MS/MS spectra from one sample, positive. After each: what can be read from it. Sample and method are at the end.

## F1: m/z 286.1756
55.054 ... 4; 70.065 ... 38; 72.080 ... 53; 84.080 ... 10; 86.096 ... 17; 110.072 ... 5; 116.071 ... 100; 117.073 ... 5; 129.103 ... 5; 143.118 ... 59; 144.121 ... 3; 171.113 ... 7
Peaks explained: 143.118 C7H15N2O+, 116.071 C5H10NO2+, 86.096 C5H12N+, 84.080 C5H10N+, 72.080 C4H10N+, 70.065 C4H8N+. [M+H]+ of C13H23N3O4; a weak lead is Ala-Val-Pro, CC(N)C(=O)NC(C(=O)N1CCCC1C(=O)O)C(C)C or something close to it. Class: Carboxylic acids and derivatives. Retention 5.7 min.
Ranked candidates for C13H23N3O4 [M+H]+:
  Ala-Val-Pro, CC(N)C(=O)NC(C(=O)N1CCCC1C(=O)O)C(C)C: 51%
  Val-Ala-Pro, CC(NC(=O)C(N)C(C)C)C(=O)N1CCCC1C(=O)O: 4%
  CC(C)CC(N)C(=O)NCC(=O)N1CCCC1C(=O)O: 4%
  not listed: 41%

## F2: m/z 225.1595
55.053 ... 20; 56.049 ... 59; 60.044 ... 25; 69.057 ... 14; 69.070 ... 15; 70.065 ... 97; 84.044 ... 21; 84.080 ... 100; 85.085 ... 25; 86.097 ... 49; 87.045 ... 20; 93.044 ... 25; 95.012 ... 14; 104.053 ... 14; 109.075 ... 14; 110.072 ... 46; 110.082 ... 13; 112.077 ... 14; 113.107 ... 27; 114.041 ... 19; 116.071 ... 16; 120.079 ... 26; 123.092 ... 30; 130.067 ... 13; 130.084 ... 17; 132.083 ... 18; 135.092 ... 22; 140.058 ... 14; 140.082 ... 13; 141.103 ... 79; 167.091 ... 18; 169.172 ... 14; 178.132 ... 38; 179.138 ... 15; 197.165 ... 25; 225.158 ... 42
Neutral losses: CO to 197.165. Main product ions: 84.080 C5H10N+, 70.065 C4H8N+. Ion formula probably C12H21N2O2+. Retention 5.7 min.
Ranked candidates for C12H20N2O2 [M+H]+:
  3-(3-methyl-4-oxopiperidin-1-yl)azepan-2-one, CC1CN(C2CCCCNC2=O)CCC1=O: 10%
  not listed: 90%

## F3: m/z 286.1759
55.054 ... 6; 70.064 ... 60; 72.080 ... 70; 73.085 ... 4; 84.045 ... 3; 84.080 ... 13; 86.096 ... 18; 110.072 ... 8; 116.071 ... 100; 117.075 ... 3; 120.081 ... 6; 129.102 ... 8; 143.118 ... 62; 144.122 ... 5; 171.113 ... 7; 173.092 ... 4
Main product ions: 143.118 C7H15N2O+, 116.071 C5H10NO2+, 72.080 C4H10N+. [M+H]+ of C13H23N3O4; a weak lead is Ala-Val-Pro, CC(N)C(=O)NC(C(=O)N1CCCC1C(=O)O)C(C)C or something close to it. Class: Carboxylic acids and derivatives. Retention 5.7 min.
Ranked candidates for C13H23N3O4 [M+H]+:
  Ala-Val-Pro, CC(N)C(=O)NC(C(=O)N1CCCC1C(=O)O)C(C)C: 50%
  Val-Ala-Pro, CC(NC(=O)C(N)C(C)C)C(=O)N1CCCC1C(=O)O: 4%
  CC(C)CC(N)C(=O)NCC(=O)N1CCCC1C(=O)O: 4%
  not listed: 42%

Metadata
Species: Pseudomonas aeruginosa
Mass spectrometer: timsTOF Pro
Preparation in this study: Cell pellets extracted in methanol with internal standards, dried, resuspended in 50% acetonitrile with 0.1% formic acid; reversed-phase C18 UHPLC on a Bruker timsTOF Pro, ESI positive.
Sample: medium: LB medium; method: reversed-phase C18 LC-MS, ESI positive, timsTOF Pro; extract: methanol; time: grown to OD600 about 2; material: bacterial cell pellet; strain: isolate ESP088
Study: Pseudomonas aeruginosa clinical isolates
